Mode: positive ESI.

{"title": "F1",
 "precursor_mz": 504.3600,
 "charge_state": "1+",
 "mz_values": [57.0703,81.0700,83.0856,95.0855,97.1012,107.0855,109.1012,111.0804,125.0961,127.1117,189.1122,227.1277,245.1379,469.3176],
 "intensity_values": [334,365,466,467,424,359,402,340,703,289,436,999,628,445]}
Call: Low-mass fragments fit 109.1012 C8H13+, 107.0855 C8H11+, 97.1012 C7H13+, 95.0855 C7H11+, 83.0856 C6H11+, 81.0700 C6H9+, 57.0703 C4H9+. Elutes at 4.1 min.

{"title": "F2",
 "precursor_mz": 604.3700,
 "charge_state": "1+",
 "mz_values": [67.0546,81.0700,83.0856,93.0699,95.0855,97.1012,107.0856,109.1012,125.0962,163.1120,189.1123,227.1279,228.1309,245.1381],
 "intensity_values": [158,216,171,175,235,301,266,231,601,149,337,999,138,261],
 "label": ["C5H7+","C6H9+","C6H11+","C7H9+","C7H11+","C7H13+","C8H11+","C8H13+","","C11H15O+","C9H17O4+","C12H19O4+","","C12H21O5+"]}
Call: Ion formula probably C30H54NO11+. Elutes at 4.1 min.

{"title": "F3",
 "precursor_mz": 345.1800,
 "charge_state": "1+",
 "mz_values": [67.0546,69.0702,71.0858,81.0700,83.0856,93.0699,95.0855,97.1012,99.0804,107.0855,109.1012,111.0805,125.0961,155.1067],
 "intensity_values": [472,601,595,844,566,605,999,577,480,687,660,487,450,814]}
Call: Low-mass fragments fit 109.1012 C8H13+, 107.0855 C8H11+, 97.1012 C7H13+, 95.0855 C7H11+, 93.0699 C7H9+, 83.0856 C6H11+, 81.0700 C6H9+, 71.0858 C5H11+, 69.0702 C5H9+, 67.0546 C5H7+. Elutes at 4.1 min.

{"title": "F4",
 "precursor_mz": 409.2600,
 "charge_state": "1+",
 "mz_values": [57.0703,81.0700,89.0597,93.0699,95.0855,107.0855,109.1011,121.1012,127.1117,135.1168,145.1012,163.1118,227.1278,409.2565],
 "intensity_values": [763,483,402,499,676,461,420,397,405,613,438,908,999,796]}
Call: Low-mass fragments fit 145.1012 C11H13+, 135.1168 C10H15+, 109.1011 C8H13+, 107.0855 C8H11+, 95.0855 C7H11+, 93.0699 C7H9+, 89.0597 C4H9O2+, 81.0700 C6H9+, 57.0703 C4H9+. Possible markers: 89.0597 (polyethylene glycol unit). Tentative formulas, best first: C23H37O6+ (100% of fragment height). Elutes at 4.1 min.

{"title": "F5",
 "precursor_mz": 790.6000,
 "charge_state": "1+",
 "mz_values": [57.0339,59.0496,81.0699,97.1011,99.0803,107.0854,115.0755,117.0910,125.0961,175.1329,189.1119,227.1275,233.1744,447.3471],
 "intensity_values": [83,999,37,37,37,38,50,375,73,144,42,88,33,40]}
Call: Low-mass fragments fit 59.0496 C3H7O+, 57.0339 C3H5O+. Elutes at 4.1 min.

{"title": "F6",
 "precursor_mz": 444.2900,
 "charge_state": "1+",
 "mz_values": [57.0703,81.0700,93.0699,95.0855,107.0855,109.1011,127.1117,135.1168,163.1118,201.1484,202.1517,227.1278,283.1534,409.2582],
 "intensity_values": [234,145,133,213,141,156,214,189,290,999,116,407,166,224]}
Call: Low-mass fragments fit 135.1168 C10H15+, 109.1011 C8H13+, 107.0855 C8H11+, 95.0855 C7H11+, 93.0699 C7H9+, 81.0700 C6H9+, 57.0703 C4H9+. Elutes at 4.1 min.

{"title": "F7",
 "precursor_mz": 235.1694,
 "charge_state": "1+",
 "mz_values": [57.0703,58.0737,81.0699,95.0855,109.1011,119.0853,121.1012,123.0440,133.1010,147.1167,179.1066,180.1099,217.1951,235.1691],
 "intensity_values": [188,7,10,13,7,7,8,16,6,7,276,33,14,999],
 "label": ["C4H9+ (piece *C(C)(C)C)","","","C7H11+","","","","C7H7O2+","","","C11H15O2+ (piece *c1cc(C=O)cc(C(C)(C)C)c1O)","","","precursor"]}
Call: [M+H]+ of C15H22O2, probably 3,5-Ditert-butyl-4-hydroxybenzaldehyde, CC(C)(C)c1cc(C=O)cc(C(C)(C)C)c1O. Elutes at 4.1 min.
Possible structures for C15H22O2 [M+H]+ (probability): 3,5-Ditert-butyl-4-hydroxybenzaldehyde, CC(C)(C)c1cc(C=O)cc(C(C)(C)C)c1O, p=0.86 | 3,5-Di-tert-butylsalicylaldehyde, CC(C)(C)c1cc(C=O)c(O)c(C(C)(C)C)c1, p=0.06 | none of these, p=0.08

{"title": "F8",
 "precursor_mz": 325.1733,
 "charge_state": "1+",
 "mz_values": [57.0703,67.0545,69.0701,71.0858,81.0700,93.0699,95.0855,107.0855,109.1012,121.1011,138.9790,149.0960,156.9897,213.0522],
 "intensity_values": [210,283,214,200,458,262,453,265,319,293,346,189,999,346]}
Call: Reads as metal adduct ion. Elutes at 4.1 min.

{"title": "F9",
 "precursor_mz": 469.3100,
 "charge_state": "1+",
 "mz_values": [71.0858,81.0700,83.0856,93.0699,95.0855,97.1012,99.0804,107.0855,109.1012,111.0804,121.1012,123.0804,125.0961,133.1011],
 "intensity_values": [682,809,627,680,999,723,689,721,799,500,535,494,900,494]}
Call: Low-mass fragments fit 133.1011 C10H13+, 109.1012 C8H13+, 107.0855 C8H11+, 97.1012 C7H13+, 95.0855 C7H11+, 93.0699 C7H9+, 83.0856 C6H11+, 81.0700 C6H9+, 71.0858 C5H11+. Tentative formulas, best first: C33H41O2+ (96% of fragment height). Elutes at 4.1 min.

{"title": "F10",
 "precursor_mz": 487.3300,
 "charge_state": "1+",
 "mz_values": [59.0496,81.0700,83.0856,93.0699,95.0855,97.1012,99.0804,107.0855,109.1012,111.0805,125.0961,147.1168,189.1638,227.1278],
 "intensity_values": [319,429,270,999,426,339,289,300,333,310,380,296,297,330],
 "label": ["C3H7O+","C6H9+","C6H11+","C7H9+","C7H11+","C7H13+","C6H11O+","C8H11+","C8H13+","C7H11O+","","C11H15+","C14H21+","C12H19O4+"]}
Call: Ion formula probably C26H47O8+. This ion alone may not settle the call. Elutes at 4.1 min.

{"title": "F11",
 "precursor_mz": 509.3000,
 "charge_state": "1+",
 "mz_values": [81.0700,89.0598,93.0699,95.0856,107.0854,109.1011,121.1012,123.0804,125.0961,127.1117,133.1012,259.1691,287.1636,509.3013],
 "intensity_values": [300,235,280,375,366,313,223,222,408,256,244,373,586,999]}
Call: Low-mass fragments fit 133.1012 C10H13+, 109.1011 C8H13+, 107.0854 C8H11+, 95.0856 C7H11+, 93.0699 C7H9+, 89.0598 C4H9O2+, 81.0700 C6H9+. Possible markers: 89.0598 (polyethylene glycol unit). Tentative formulas, best first: C28H46O6P+ (100% of fragment height). Elutes at 4.1 min.

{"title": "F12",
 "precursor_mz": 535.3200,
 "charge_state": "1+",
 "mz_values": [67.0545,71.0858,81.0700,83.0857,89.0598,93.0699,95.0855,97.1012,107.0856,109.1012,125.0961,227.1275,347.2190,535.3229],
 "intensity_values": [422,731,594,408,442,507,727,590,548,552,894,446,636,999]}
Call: Low-mass fragments fit 109.1012 C8H13+, 107.0856 C8H11+, 97.1012 C7H13+, 95.0855 C7H11+, 93.0699 C7H9+, 89.0598 C4H9O2+, 83.0857 C6H11+, 81.0700 C6H9+, 71.0858 C5H11+, 67.0545 C5H7+. Possible markers: 89.0598 (polyethylene glycol unit). Elutes at 4.1 min.

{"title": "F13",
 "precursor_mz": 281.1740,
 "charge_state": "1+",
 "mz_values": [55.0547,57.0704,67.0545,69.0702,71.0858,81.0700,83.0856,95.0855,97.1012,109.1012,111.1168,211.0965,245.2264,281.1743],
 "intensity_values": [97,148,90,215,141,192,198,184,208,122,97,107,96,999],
 "label": ["C4H7+","C4H9+","C5H7+","C5H9+","C5H11+","C6H9+","C6H11+","C7H11+","C7H13+","C8H13+","C8H15+","","","precursor"]}
Call: Ion formula probably C14H26NaO4+. Elutes at 4.1 min.

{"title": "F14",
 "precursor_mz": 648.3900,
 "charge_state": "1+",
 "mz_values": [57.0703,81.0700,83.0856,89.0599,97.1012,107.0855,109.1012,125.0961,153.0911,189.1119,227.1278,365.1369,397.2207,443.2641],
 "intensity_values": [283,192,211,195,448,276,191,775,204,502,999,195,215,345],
 "label": ["C4H9+","C6H9+","C6H11+","C4H9O2+","C7H13+","C8H11+","C8H13+","","C9H13O2+","C9H17O4+","C12H19O4+","","C21H33O7+","C23H39O8+"]}
Call: Ion formula probably C32H58NO12+. A better scan would help confirm this. Elutes at 4.1 min.

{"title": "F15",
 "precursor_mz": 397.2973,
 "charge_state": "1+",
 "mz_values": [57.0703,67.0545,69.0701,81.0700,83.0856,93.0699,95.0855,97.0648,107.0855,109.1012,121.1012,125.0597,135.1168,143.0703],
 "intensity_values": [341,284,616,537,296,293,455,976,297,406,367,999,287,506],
 "label": ["C4H9+","C5H7+","C5H9+","C6H9+","C6H11+","C7H9+","C7H11+","C6H9O+","C8H11+","C8H13+","","C7H9O2+","C10H15+","C7H11O3+"]}
Call: Ion formula probably C23H41O5+. A better scan would help confirm this. Elutes at 4.1 min.

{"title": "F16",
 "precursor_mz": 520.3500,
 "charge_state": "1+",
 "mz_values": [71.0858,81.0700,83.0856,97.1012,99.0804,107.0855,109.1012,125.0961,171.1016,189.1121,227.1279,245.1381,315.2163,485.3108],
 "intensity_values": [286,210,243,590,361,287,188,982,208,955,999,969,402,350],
 "label": ["C5H11+","C6H9+","C6H11+","C7H13+","C6H11O+","C8H11+","C8H13+","","C9H15O3+","C9H17O4+","C12H19O4+","C12H21O5+","C17H31O5+","C26H45O8+"]}
Call: Likely formula C26H46O9 ([M+NH4]+, ion C26H50NO9+). Elutes at 4.1 min.

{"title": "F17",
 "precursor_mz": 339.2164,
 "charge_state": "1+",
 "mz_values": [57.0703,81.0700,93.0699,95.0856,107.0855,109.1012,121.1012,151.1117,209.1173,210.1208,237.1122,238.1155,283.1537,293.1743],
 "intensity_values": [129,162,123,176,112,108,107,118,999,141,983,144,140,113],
 "label": ["C4H9+","C6H9+","C7H9+","C7H11+","C8H11+","C8H13+","","C10H15O+","C12H17O3+","","C13H17O4+","","C15H23O5+","C17H25O4+"]}
Call: Ion formula probably C19H31O5+. A better scan would help confirm this. Elutes at 4.1 min.

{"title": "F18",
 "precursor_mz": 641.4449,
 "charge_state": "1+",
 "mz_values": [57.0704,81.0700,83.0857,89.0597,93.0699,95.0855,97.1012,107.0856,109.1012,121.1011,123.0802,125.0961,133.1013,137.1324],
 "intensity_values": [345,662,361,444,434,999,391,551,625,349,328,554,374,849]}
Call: Low-mass fragments fit 137.1324 C10H17+, 133.1013 C10H13+, 109.1012 C8H13+, 107.0856 C8H11+, 97.1012 C7H13+, 95.0855 C7H11+, 93.0699 C7H9+, 89.0597 C4H9O2+, 83.0857 C6H11+, 81.0700 C6H9+, 57.0704 C4H9+. Possible markers: 89.0597 (polyethylene glycol unit). Tentative formulas, best first: C32H65O12+ (96% of fragment height). Elutes at 4.1 min.

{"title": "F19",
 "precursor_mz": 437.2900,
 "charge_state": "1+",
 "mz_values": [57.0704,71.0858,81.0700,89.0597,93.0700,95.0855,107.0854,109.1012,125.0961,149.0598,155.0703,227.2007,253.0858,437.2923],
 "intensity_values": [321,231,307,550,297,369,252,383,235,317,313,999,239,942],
 "label": ["C4H9+","C5H11+","C6H9+","","C7H9+","C7H11+","C8H11+","C8H13+","","C9H9O2+","C8H11O3+","C14H27O2+","","precursor"]}
Call: Tentatively 2-[2-(2-dodecanoyloxyethoxy)ethoxy]ethyl benzoate, CCCCCCCCCCCC(=O)OCCOCCOCCOC(=O)c1ccccc1 or a related isomer (C25H40O6, [M+H]+). Elutes at 4.1 min.
Possible structures for C25H40O6 [M+H]+ (probability): 2-[2-(2-dodecanoyloxyethoxy)ethoxy]ethyl benzoate, CCCCCCCCCCCC(=O)OCCOCCOCCOC(=O)c1ccccc1, p=0.58 | none of these, p=0.42

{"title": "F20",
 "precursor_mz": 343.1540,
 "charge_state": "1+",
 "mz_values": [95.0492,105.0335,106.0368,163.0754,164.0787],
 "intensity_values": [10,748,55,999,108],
 "label": ["","C7H5O+","","C10H11O2+",""]}
Call: Tentatively Di(propylene glycol) dibenzoate, CC(COCC(C)OC(=O)c1ccccc1)OC(=O)c1ccccc1 (C20H22O5, [M+H]+). Elutes at 4.2 min.
Possible structures for C20H22O5 [M+H]+ (probability): Di(propylene glycol) dibenzoate, CC(COCC(C)OC(=O)c1ccccc1)OC(=O)c1ccccc1, p=0.61 | 2-(2-benzoyloxypropoxy)propyl benzoate, CC(COC(=O)c1ccccc1)OCC(C)OC(=O)c1ccccc1, p=0.11 | 3-(3-benzoyloxypropoxy)propyl benzoate, O=C(OCCCOCCCOC(=O)c1ccccc1)c1ccccc1, p=0.10 | 2-(1-benzoyloxypropan-2-yloxy)propyl benzoate, CC(COC(=O)c1ccccc1)OC(C)COC(=O)c1ccccc1, p=0.09 | none of these, p=0.09

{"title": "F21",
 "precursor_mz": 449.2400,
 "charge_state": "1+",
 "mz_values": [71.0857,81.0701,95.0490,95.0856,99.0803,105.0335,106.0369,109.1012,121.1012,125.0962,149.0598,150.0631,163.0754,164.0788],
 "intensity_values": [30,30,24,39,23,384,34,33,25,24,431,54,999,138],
 "label": ["","","","","","C7H5O+","","","","","C9H9O2+","","C10H11O2+",""]}
Call: Ion formula probably C22H33N4O6+. This spectrum alone may not be enough to confirm it. Elutes at 4.2 min.

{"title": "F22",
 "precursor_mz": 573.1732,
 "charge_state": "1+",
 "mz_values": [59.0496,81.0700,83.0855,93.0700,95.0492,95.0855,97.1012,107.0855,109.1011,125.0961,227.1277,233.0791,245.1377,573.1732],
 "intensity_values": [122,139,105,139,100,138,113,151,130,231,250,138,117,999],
 "label": ["C3H7O+","C6H9+","C6H11+","C7H9+","C6H7O+","C7H11+","C7H13+","C8H11+","C8H13+","","C12H19O4+","C11H14NaO4+","","precursor"]}
Call: Likely formula C30H30O10 ([M+Na]+, ion C30H30NaO10+). A better scan would help confirm this. Elutes at 4.2 min.
Possible structures for C30H30O10 [M+Na]+ (probability): O=C(OCCOCCOC(=O)c1ccccc1C(=O)OCCOCCOC(=O)c1ccccc1)c1ccccc1 (in silico), p=0.16 | none of these, p=0.84

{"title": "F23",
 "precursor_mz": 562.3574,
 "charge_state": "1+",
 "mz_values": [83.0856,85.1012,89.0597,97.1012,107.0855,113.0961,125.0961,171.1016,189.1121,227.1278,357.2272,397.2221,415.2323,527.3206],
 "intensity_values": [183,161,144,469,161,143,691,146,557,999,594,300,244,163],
 "label": ["C6H11+","C6H13+","C4H9O2+","C7H13+","C8H11+","C7H13O+","","C9H15O3+","C9H17O4+","C12H19O4+","C19H33O6+","","C21H35O8+","C28H47O9+"]}
Call: Ion formula probably C28H52NO10+. Elutes at 4.2 min.

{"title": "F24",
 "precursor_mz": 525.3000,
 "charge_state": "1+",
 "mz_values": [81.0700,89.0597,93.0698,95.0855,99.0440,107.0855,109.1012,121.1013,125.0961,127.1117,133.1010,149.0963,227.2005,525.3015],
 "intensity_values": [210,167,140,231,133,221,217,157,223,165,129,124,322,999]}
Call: Low-mass fragments fit 133.1010 C10H13+, 109.1012 C8H13+, 107.0855 C8H11+, 95.0855 C7H11+, 93.0698 C7H9+, 89.0597 C4H9O2+, 81.0700 C6H9+. Possible markers: 89.0597 (polyethylene glycol unit). Elutes at 4.2 min.

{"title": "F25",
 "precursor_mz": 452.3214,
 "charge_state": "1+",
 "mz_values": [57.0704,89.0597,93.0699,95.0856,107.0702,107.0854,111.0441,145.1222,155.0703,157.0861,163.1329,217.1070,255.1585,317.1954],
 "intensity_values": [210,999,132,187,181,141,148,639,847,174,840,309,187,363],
 "label": ["C4H9+","C4H9O2+","C7H9+","C7H11+","C4H11O3+","C8H11+","C6H7O2+","C8H17O2+","C8H11O3+","C8H13O3+","C8H19O3+","C10H17O5+","",""]}
Call: Tentatively Bis[2-(2-butoxyethoxy)ethyl] hexandioate, CCCCOCCOCCOC(=O)CCCCC(=O)OCCOCCOCCCC (C22H42O8, [M+NH4]+). Elutes at 4.2 min.
Possible structures for C22H42O8 [M+NH4]+ (probability): Bis[2-(2-butoxyethoxy)ethyl] hexandioate, CCCCOCCOCCOC(=O)CCCCC(=O)OCCOCCOCCCC, p=0.68 | bis[2-(2-butoxyethoxy)ethyl] 2-propylpropanedioate, CCCCOCCOCCOC(=O)C(CCC)C(=O)OCCOCCOCCCC, p=0.03 | none of these, p=0.29

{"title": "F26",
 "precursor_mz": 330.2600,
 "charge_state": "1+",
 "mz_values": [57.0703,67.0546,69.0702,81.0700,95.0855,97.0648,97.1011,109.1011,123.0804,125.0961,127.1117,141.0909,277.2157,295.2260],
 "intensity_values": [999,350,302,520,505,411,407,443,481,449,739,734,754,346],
 "label": ["C4H9+","C5H7+","C5H9+","C6H9+","C7H11+","C6H9O+","C7H13+","C8H13+","","","C8H15O+","C8H13O2+","",""]}
Call: Ion formula probably C16H37NNaO4+. This ion alone may not settle the call. Elutes at 4.2 min.

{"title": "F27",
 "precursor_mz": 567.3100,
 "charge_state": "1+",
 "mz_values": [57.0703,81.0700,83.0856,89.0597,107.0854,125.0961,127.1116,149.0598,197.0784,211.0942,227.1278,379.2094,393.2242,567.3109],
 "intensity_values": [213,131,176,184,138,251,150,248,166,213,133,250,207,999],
 "label": ["C4H9+","C6H9+","C6H11+","C4H9O2+","C8H11+","","C8H15O+","C9H9O2+","C8H14NaO4+","C9H16NaO4+","C12H19O4+","","C20H34NaO6+","precursor"]}
Call: Ion formula probably C28H48NaO10+. Elutes at 4.2 min.

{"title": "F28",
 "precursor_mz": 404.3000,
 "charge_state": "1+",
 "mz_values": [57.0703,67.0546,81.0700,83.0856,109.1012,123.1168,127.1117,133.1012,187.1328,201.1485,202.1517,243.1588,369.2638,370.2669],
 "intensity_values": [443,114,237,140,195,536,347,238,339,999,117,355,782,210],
 "label": ["C4H9+","C5H7+","C6H9+","C6H11+","C8H13+","C9H15+","C8H15O+","C10H13+","C10H19O3+","C11H21O3+","","C13H23O4+","C21H37O5+",""]}
Call: Ion formula probably C21H42NO6+. Elutes at 4.2 min.

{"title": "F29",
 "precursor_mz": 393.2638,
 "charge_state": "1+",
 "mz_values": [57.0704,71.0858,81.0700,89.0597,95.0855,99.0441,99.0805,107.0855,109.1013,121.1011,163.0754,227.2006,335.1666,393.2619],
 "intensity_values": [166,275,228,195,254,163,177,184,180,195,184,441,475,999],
 "label": ["C4H9+","C5H11+","C6H9+","","C7H11+","C5H7O2+","C6H11O+","C8H11+","C8H13+","","C10H11O2+","C14H27O2+","","precursor"]}
Call: Likely formula C21H38O5 ([M+Na]+, ion C21H38NaO5+). Elutes at 4.2 min.

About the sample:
Organism: Homo sapiens
Mass spectrometer: Q Exactive
Time: day 5
Material: oral cavity swab
Extract: ethanol-water (9:1)
Method: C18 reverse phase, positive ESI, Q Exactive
Keywords: SEED, untargeted metabolomics, fecal
